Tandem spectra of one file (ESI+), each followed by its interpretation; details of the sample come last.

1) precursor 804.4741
109.065/100% C7H9O+;174.113/25% C8H16NO3+;303.324/22%
83.050/17% C5H7O+;71.050/7% C4H7O+;128.096/6%
350.269/6% C21H36NO3+;467.058/6%;554.759/5%
161.865/5%
-> Ion C40H70NO15+, likely [M+H]+ of C40H69NO15; structure open. RT = 5.9 min

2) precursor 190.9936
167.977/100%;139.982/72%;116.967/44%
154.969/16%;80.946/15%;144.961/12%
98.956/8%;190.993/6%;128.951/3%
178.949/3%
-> Likely inorganic or metal-containing ion. RT = 5.9 min

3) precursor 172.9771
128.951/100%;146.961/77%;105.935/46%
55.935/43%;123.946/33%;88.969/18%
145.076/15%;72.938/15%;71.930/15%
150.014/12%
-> Likely inorganic or metal-containing ion. RT = 5.9 min

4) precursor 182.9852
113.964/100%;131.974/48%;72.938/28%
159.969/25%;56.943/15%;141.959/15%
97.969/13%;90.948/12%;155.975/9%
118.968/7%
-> Likely inorganic or metal-containing ion. RT = 5.9 min

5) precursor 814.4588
109.065/100% C7H9O+;174.113/76% C8H16NO3+;83.050/35% C5H7O+
101.060/18% C5H9O2+;156.102/12% C8H14NO2+;88.076/12% C4H10NO+
98.097/9% C6H12N+;116.071/8% C5H10NO2+;127.075/7% C7H11O2+
71.050/7% C4H7O+
-> Ion C41H68NO15+, likely [M+H]+ of C41H67NO15; structure open. Likely class: Carboxylic acids and derivatives. RT = 5.9 min.
Ranked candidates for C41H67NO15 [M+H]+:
Leucomycin V, 3-acetate 4B-butanoate, CCCC(=O)OC1C(C)OC(OC2C(C)OC(OC3C(CC=O)CC(C)C(O)C=CC=CCC(C)OC(=O)CC(OC(C)=O)C3OC)C(O)C2N(C)C)CC1(C)O (0.19)
midecamycin, CCC(=O)OC1CC(=O)OC(C)CC=CC=CC(O)C(C)CC(CC=O)C(OC2OC(C)C(OC3CC(C)(O)C(OC(=O)CC)C(C)O3)C(N(C)C)C2O)C1OC (0.13)
CCCC(=O)OC1C(C)OC(OC2C(C)OC(OC3C(CC=O)CC(C)C(OC(C)=O)C=CC=CCC(C)OC(=O)CC(O)C3OC)C(O)C2N(C)C)CC1(C)O (0.07)
COC1C(OC(C)=O)CC(=O)OC(C)CC=CC=CC(O)C(C)CC(CC=O)C1OC1OC(C)C(OC2CC(C)(O)C(OC(=O)C(C)C)C(C)O2)C(N(C)C)C1O (in silico) (0.07)
CCCC(=O)OC1(C)CC(OC2C(C)OC(OC3C(CC=O)CC(C)C(O)C=CC=CCC(C)OC(=O)CC(OC(C)=O)C3OC)C(O)C2N(C)C)OC(C)C1O (0.06)
none of these (0.48)

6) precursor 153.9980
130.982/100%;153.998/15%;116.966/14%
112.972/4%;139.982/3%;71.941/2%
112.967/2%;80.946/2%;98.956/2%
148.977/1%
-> Likely inorganic or metal-containing ion. RT = 6.0 min

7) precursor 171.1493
89.071/100% C3H9N2O+;171.149/91% C9H19N2O+ (precursor);72.045/86% C3H6NO+
148.977/67%;130.967/23%;83.086/22% C6H11+
89.940/18%;100.112/17% C6H14N+;142.147/15%
107.951/15%
-> Tentatively 3-Cyclohexyl-1,1-dimethylurea, CN(C)C(=O)NC1CCCCC1 (C9H18N2O, [M+H]+). RT = 6.0 min.
Ranked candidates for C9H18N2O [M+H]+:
3-Cyclohexyl-1,1-dimethylurea, CN(C)C(=O)NC1CCCCC1 (0.58)
none of these (0.42)

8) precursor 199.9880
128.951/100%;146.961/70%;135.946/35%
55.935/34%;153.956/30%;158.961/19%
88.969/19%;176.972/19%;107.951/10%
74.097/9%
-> Likely inorganic or metal-containing ion. RT = 6.0 min

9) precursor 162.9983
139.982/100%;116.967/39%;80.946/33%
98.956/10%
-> Likely inorganic or metal-containing ion. RT = 6.0 min

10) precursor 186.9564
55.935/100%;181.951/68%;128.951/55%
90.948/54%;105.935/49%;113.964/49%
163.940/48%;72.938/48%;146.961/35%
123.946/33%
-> Likely inorganic or metal-containing ion. RT = 6.0 min

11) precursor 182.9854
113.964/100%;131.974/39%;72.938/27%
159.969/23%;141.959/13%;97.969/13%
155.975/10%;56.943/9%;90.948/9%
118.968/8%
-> Likely inorganic or metal-containing ion. RT = 6.0 min

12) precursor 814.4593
109.065/100% C7H9O+;174.113/52% C8H16NO3+;83.050/29% C5H7O+
71.050/9% C4H7O+;88.076/8% C4H10NO+;215.128/7% C11H19O4+
156.102/7% C8H14NO2+;116.071/7% C5H10NO2+;98.097/7% C6H12N+
101.060/5% C5H9O2+
-> Ion C41H68NO15+, likely [M+H]+ of C41H67NO15; structure open. Likely class: Carboxylic acids and derivatives. RT = 6.0 min.
Ranked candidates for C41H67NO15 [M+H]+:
Leucomycin V, 3-acetate 4B-butanoate, CCCC(=O)OC1C(C)OC(OC2C(C)OC(OC3C(CC=O)CC(C)C(O)C=CC=CCC(C)OC(=O)CC(OC(C)=O)C3OC)C(O)C2N(C)C)CC1(C)O (0.19)
midecamycin, CCC(=O)OC1CC(=O)OC(C)CC=CC=CC(O)C(C)CC(CC=O)C(OC2OC(C)C(OC3CC(C)(O)C(OC(=O)CC)C(C)O3)C(N(C)C)C2O)C1OC (0.13)
CCCC(=O)OC1C(C)OC(OC2C(C)OC(OC3C(CC=O)CC(C)C(OC(C)=O)C=CC=CCC(C)OC(=O)CC(O)C3OC)C(O)C2N(C)C)CC1(C)O (0.07)
COC1C(OC(C)=O)CC(=O)OC(C)CC=CC=CC(O)C(C)CC(CC=O)C1OC1OC(C)C(OC2CC(C)(O)C(OC(=O)C(C)C)C(C)O2)C(N(C)C)C1O (in silico) (0.07)
CCCC(=O)OC1(C)CC(OC2C(C)OC(OC3C(CC=O)CC(C)C(O)C=CC=CCC(C)OC(=O)CC(OC(C)=O)C3OC)C(O)C2N(C)C)OC(C)C1O (0.06)
none of these (0.48)

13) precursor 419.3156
71.086/100% C5H11+;149.023/95% C8H5O3+;85.102/44% C6H13+
57.071/31% C4H9+;206.133/7%;60.983/5%
412.061/5%;195.080/5%
-> Ion C26H43O4+, likely [M+H]+ of C26H42O4; structure open. Likely class: Benzene and substituted derivatives. RT = 6.0 min.
Ranked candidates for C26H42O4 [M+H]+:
Diisononyl phthalate, CC(C)CCCCCCOC(=O)c1ccccc1C(=O)OCCCCCCC(C)C (0.30)
Bis(3,5,5-trimethylhexyl) phthalate, CC(CCOC(=O)c1ccccc1C(=O)OCCC(C)CC(C)(C)C)CC(C)(C)C (0.05)
bis(2,4-dimethylheptyl) benzene-1,2-dicarboxylate, CCCC(C)CC(C)COC(=O)c1ccccc1C(=O)OCC(C)CC(C)CCC (0.03)
none of these (0.62)

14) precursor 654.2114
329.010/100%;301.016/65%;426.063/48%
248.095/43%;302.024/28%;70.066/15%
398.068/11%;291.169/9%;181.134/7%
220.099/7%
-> Low-mass fragments fit 70.066 C4H8N+. Often a marker: 70.066 (proline immonium); isomers are possible. RT = 6.0 min

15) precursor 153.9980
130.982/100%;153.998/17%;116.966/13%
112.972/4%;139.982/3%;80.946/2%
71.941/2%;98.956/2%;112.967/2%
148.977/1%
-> Likely inorganic or metal-containing ion. RT = 6.0 min

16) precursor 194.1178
194.118/100% C11H16NO2+ (precursor);135.044/80% C8H7O2+;58.066/30% C3H8N+
141.971/9%;170.973/7%;138.100/6%
107.049/5% C7H7O+;82.934/4%;170.997/3%
76.094/2%
-> Tentatively (4-carboxyphenyl)methyl-trimethylazanium, C[N+](C)(C)Cc1ccc(C(=O)O)cc1 (C11H16NO2, [M]+). RT = 6.1 min.
Ranked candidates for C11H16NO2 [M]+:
(4-carboxyphenyl)methyl-trimethylazanium, C[N+](C)(C)Cc1ccc(C(=O)O)cc1 (0.56)
(3-carboxyphenyl)methyl-trimethylazanium, C[N+](C)(C)Cc1cccc(C(=O)O)c1 (0.06)
none of these (0.38)

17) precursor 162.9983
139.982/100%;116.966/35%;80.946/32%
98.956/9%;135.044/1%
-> Likely inorganic or metal-containing ion. RT = 6.1 min

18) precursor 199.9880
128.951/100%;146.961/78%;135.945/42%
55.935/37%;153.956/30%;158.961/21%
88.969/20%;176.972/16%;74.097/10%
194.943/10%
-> Likely inorganic or metal-containing ion. RT = 6.1 min

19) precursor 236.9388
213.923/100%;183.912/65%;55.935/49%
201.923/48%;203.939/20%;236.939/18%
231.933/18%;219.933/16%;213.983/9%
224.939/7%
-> Likely inorganic or metal-containing ion. RT = 6.1 min

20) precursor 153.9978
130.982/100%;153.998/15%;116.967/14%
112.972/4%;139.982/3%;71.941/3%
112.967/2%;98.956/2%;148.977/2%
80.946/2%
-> Likely inorganic or metal-containing ion. RT = 6.2 min

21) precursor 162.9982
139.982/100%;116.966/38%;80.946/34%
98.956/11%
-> Likely inorganic or metal-containing ion. RT = 6.2 min

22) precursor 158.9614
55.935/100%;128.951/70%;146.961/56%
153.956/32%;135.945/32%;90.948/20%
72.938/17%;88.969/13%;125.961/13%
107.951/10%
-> Likely inorganic or metal-containing ion. RT = 6.2 min

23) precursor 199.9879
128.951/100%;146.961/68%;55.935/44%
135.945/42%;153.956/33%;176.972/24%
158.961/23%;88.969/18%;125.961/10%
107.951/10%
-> Likely inorganic or metal-containing ion. RT = 6.2 min

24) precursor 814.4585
109.065/100% C7H9O+;174.113/43% C8H16NO3+;83.050/25% C5H7O+
71.050/8% C4H7O+;88.076/8% C4H10NO+;215.128/7% C11H19O4+
156.102/5% C8H14NO2+;116.071/4% C5H10NO2+;98.097/4% C6H12N+
81.070/3%
-> Ion C41H68NO15+, likely [M+H]+ of C41H67NO15; structure open. Likely class: Carboxylic acids and derivatives. RT = 6.2 min.
Ranked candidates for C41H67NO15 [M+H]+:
Leucomycin V, 3-acetate 4B-butanoate, CCCC(=O)OC1C(C)OC(OC2C(C)OC(OC3C(CC=O)CC(C)C(O)C=CC=CCC(C)OC(=O)CC(OC(C)=O)C3OC)C(O)C2N(C)C)CC1(C)O (0.19)
midecamycin, CCC(=O)OC1CC(=O)OC(C)CC=CC=CC(O)C(C)CC(CC=O)C(OC2OC(C)C(OC3CC(C)(O)C(OC(=O)CC)C(C)O3)C(N(C)C)C2O)C1OC (0.13)
CCCC(=O)OC1C(C)OC(OC2C(C)OC(OC3C(CC=O)CC(C)C(OC(C)=O)C=CC=CCC(C)OC(=O)CC(O)C3OC)C(O)C2N(C)C)CC1(C)O (0.07)
COC1C(OC(C)=O)CC(=O)OC(C)CC=CC=CC(O)C(C)CC(CC=O)C1OC1OC(C)C(OC2CC(C)(O)C(OC(=O)C(C)C)C(C)O2)C(N(C)C)C1O (in silico) (0.07)
CCCC(=O)OC1(C)CC(OC2C(C)OC(OC3C(CC=O)CC(C)C(O)C=CC=CCC(C)OC(=O)CC(OC(C)=O)C3OC)C(O)C2N(C)C)OC(C)C1O (0.06)
none of these (0.48)

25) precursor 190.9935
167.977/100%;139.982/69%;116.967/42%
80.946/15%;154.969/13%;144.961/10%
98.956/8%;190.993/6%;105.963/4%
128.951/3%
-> Likely inorganic or metal-containing ion. RT = 6.2 min

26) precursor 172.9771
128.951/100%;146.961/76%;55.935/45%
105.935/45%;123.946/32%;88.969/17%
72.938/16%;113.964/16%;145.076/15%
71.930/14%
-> Likely inorganic or metal-containing ion. RT = 6.2 min

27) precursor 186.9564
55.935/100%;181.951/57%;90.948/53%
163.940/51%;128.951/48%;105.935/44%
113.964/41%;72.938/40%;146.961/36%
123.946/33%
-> Likely inorganic or metal-containing ion. RT = 6.2 min

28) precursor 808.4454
808.445/100% C40H67NNaO14+ (precursor);580.309/27% C28H47NNaO10+;221.155/16% C14H21O2+
407.202/13% C29H27O2+;562.296/13%;389.193/10% C20H30NaO6+
109.065/10% C7H9O+;461.215/7% C23H34NaO8+;347.181/6% C27H23+
451.802/6%
-> Tentatively Turimycin H-5, COC1C(O)CC(=O)OC(C)CC=CC=CC(O)C(C)CC(CC=O)C1OC1OC(C)C(OC2CC(C)(O)C(OC(=O)CC(C)C)C(C)O2)C(N(C)C)C1O (C40H67NO14, [M+Na]+). RT = 6.2 min.
Ranked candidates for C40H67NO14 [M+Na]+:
Turimycin H-5, COC1C(O)CC(=O)OC(C)CC=CC=CC(O)C(C)CC(CC=O)C1OC1OC(C)C(OC2CC(C)(O)C(OC(=O)CC(C)C)C(C)O2)C(N(C)C)C1O (0.63)
CCCC(=O)OC1C(C)OC(OC2C(C)OC(OC3C(CC=O)CC(C)C(O)C=CC=CCC(C)OC(=O)CC(O)C3OC)C(O)C2N(C)C)CC1(C)OC (0.15)
CCCCC(=O)OC1C(C)OC(OC2C(C)OC(OC3C(CC=O)CC(C)C(O)C=CC=CCC(C)OC(=O)CC(O)C3OC)C(O)C2N(C)C)CC1(C)O (0.06)
COC1C(O)CC(=O)OC(C)CC=CC=CC(O)C(C)CC(CC=O)C1OC1OC(C)C(OC2CC(C)(OC)C(OC(=O)C(C)C)C(C)O2)C(N(C)C)C1O (0.04)
none of these (0.12)

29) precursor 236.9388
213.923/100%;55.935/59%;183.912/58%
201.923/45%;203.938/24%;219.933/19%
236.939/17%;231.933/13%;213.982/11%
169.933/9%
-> Likely inorganic or metal-containing ion. RT = 6.2 min

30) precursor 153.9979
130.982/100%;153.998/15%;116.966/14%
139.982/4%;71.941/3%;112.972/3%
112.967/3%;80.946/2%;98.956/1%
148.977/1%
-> Likely inorganic or metal-containing ion. RT = 6.2 min

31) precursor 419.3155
71.086/100% C5H11+;149.023/80% C8H5O3+;57.071/47% C4H9+
85.102/46% C6H13+;303.331/17%;257.157/7%
128.040/6%;243.844/5%;255.156/5%
302.309/5%
-> Ion C26H43O4+, likely [M+H]+ of C26H42O4; structure open. Likely class: Benzene and substituted derivatives. RT = 6.2 min.
Ranked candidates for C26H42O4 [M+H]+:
Diisononyl phthalate, CC(C)CCCCCCOC(=O)c1ccccc1C(=O)OCCCCCCC(C)C (0.30)
Bis(3,5,5-trimethylhexyl) phthalate, CC(CCOC(=O)c1ccccc1C(=O)OCCC(C)CC(C)(C)C)CC(C)(C)C (0.05)
bis(2,4-dimethylheptyl) benzene-1,2-dicarboxylate, CCCC(C)CC(C)COC(=O)c1ccccc1C(=O)OCC(C)CC(C)CCC (0.03)
none of these (0.62)

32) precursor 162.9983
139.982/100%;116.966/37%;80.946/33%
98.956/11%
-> Likely inorganic or metal-containing ion. RT = 6.3 min

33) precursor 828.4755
127.076/100% C7H11O2+;83.050/57% C5H7O+;109.065/15% C7H9O+
303.323/14%;174.112/12% C8H16NO3+;81.070/8% C6H9+
523.615/6%;156.103/5% C8H14NO2+;280.713/5%
363.224/5%
-> [M+H]+ of C42H69NO15; a weak lead is CCCC(=O)OC1C(C)OC(OC2C(C)OC(OC3C(CC=O)CC(C)C(O)C=CC=CCC(C)OC(=O)CC(OC(=O)CC)C3OC)C(O)C2N(C)C)CC1(C)O or something close to it. Likely class: Carboxylic acids and derivatives. RT = 6.3 min.
Ranked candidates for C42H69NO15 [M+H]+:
josamycin, COC1C(OC(C)=O)CC(=O)OC(C)CC=CC=CC(O)C(C)CC(CC=O)C1OC1OC(C)C(OC2CC(C)(O)C(OC(=O)CC(C)C)C(C)O2)C(N(C)C)C1O (0.30)
COC1C(OC(C)=O)CC(=O)OC(C)CC=CC=CC(O)C(C)CC(CC=O)C1OC1OC(C)C(OC2CC(C)(OC(=O)CC(C)C)C(O)C(C)O2)C(N(C)C)C1O (0.09)
CCCC(=O)OC1C(C)OC(OC2C(C)OC(OC3C(CC=O)CC(C)C(O)C=CC=CCC(C)OC(=O)CC(OC(=O)CC)C3OC)C(O)C2N(C)C)CC1(C)O (0.08)
CCCC(=O)OC1CC(=O)OC(C)CC=CC=CC(O)C(C)CC(CC=O)C(OC2OC(C)C(OC3CC(C)(O)C(OC(=O)CC)C(C)O3)C(N(C)C)C2O)C1OC (0.04)
none of these (0.49)

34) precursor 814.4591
109.065/100% C7H9O+;174.112/52% C8H16NO3+;83.050/27% C5H7O+
88.076/10% C4H10NO+;215.128/7% C11H19O4+;71.050/7% C4H7O+
222.793/6%;156.102/5% C8H14NO2+;725.543/4%
69.034/4%
-> Ion C41H68NO15+, likely [M+H]+ of C41H67NO15; structure open. Likely class: Carboxylic acids and derivatives. RT = 6.3 min.
Ranked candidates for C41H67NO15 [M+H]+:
Leucomycin V, 3-acetate 4B-butanoate, CCCC(=O)OC1C(C)OC(OC2C(C)OC(OC3C(CC=O)CC(C)C(O)C=CC=CCC(C)OC(=O)CC(OC(C)=O)C3OC)C(O)C2N(C)C)CC1(C)O (0.19)
midecamycin, CCC(=O)OC1CC(=O)OC(C)CC=CC=CC(O)C(C)CC(CC=O)C(OC2OC(C)C(OC3CC(C)(O)C(OC(=O)CC)C(C)O3)C(N(C)C)C2O)C1OC (0.13)
CCCC(=O)OC1C(C)OC(OC2C(C)OC(OC3C(CC=O)CC(C)C(OC(C)=O)C=CC=CCC(C)OC(=O)CC(O)C3OC)C(O)C2N(C)C)CC1(C)O (0.07)
COC1C(OC(C)=O)CC(=O)OC(C)CC=CC=CC(O)C(C)CC(CC=O)C1OC1OC(C)C(OC2CC(C)(O)C(OC(=O)C(C)C)C(C)O2)C(N(C)C)C1O (in silico) (0.07)
CCCC(=O)OC1(C)CC(OC2C(C)OC(OC3C(CC=O)CC(C)C(O)C=CC=CCC(C)OC(=O)CC(OC(C)=O)C3OC)C(O)C2N(C)C)OC(C)C1O (0.06)
none of these (0.48)

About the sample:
MS platform: Q Exactive HF
Study design: A commercial natural products pool at 5 ug/mL was analysed by LC-MS/MS with data-dependent acquisition. Individual DDA parameters (AGC target, collision energy, Top N, exclusion, isolation window, resolution, microscans) were varied to find the best settings.
Preparation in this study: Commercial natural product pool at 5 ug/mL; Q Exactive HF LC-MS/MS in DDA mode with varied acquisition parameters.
Dose: 5 ug/mL
Material: commercial natural products pool
Method: DDA, MS2 resolution 30K
Title: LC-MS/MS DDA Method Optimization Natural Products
